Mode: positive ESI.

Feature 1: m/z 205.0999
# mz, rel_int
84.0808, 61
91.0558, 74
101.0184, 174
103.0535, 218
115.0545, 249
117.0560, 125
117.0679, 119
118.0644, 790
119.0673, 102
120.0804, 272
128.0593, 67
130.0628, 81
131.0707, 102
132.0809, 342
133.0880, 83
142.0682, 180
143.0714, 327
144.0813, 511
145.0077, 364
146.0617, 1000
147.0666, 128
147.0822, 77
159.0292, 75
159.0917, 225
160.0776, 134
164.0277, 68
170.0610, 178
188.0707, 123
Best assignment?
Neutral losses: CH3NO to 160.0776. Small ions: 115.0545 C9H7+, 103.0535 C8H7+, 84.0808 C5H10N+. Observed at 54 s.

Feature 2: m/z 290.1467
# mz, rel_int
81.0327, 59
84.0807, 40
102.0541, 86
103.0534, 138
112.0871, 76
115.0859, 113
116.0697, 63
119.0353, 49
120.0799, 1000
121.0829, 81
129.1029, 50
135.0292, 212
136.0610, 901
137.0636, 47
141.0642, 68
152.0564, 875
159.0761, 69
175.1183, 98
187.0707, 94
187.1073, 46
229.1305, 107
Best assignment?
Small ions: 159.0761 C6H11N2O3+, 120.0799 C8H10N+, 116.0697 C5H10NO2+, 115.0859 C5H11N2O+, 103.0534 C8H7+, 102.0541 C4H8NO2+. Observed at 122 s.

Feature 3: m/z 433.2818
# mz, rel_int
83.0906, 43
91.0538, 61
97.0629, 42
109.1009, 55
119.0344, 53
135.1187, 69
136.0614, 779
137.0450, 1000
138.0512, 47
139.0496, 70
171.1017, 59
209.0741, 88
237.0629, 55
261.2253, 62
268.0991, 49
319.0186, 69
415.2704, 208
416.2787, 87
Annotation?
Neutral losses: H2O to 415.2704. Small ions: 171.1017 C9H15O3+, 139.0496 C6H7N2O2+, 109.1009 C8H13+, 91.0538 C7H7+. Observed at 335 s.

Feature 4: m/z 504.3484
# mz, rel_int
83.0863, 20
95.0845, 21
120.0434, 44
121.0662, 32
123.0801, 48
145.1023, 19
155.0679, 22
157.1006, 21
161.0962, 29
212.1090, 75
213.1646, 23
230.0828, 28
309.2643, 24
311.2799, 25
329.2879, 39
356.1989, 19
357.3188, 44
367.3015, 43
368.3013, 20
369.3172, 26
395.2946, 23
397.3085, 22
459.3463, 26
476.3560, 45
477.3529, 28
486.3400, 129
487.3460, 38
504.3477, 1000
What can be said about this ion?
Small ions: 157.1006 C12H13+, 123.0801 C8H11O+, 95.0845 C7H11+. Observed at 610 s.

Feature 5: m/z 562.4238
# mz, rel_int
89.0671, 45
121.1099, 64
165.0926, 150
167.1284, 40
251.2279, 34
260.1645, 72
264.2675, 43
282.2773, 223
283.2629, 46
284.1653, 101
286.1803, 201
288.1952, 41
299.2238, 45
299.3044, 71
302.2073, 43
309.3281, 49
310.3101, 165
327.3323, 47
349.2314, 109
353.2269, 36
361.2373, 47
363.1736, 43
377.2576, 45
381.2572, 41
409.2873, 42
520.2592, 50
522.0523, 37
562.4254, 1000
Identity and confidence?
Small ions: 167.1284 C8H15N4+. Observed at 620 s.

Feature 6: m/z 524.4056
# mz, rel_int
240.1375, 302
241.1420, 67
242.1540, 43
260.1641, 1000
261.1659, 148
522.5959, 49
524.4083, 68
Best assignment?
Tentative composition C34H54NO3+. A better scan would help confirm this. Observed at 625 s.
Fragment ions: m/z 240.1375 C16H18NO+ | m/z 242.1540 C16H20NO+ | m/z 260.1641 C16H22NO2+ | m/z 524.4083 precursor

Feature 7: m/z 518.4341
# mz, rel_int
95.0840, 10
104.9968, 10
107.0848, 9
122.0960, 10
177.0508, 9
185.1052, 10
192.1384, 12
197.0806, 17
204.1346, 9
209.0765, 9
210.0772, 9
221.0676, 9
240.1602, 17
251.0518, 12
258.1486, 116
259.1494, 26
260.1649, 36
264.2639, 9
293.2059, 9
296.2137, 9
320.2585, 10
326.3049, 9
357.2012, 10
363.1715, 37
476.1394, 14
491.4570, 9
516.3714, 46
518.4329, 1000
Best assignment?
Small ions: 122.0960 C8H12N+, 107.0848 C8H11+. Observed at 628 s.

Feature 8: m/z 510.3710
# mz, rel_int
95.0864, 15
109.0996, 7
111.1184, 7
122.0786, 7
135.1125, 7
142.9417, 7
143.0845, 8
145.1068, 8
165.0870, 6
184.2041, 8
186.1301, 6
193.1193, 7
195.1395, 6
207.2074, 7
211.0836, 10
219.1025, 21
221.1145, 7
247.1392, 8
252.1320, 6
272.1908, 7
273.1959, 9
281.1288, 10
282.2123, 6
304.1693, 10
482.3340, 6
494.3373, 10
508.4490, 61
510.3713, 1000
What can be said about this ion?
Small ions: 143.0845 C11H11+, 135.1125 C5H15N2O2+. Observed at 674 s.

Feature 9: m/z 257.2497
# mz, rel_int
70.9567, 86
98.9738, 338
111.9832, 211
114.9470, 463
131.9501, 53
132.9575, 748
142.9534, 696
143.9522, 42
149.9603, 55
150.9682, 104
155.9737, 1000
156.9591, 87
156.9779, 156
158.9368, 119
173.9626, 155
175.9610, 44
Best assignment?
Likely inorganic or metal-containing ion. Observed at 956 s.

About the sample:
Source: Pseudomonas aeruginosa
MS platform: impact
This injection: setting: static 24-well plate, 37 C; medium: ASMDM artificial sputum medium; porcine gastric mucin % w/v: 1; strain: PAO1; time: 72 h
Project: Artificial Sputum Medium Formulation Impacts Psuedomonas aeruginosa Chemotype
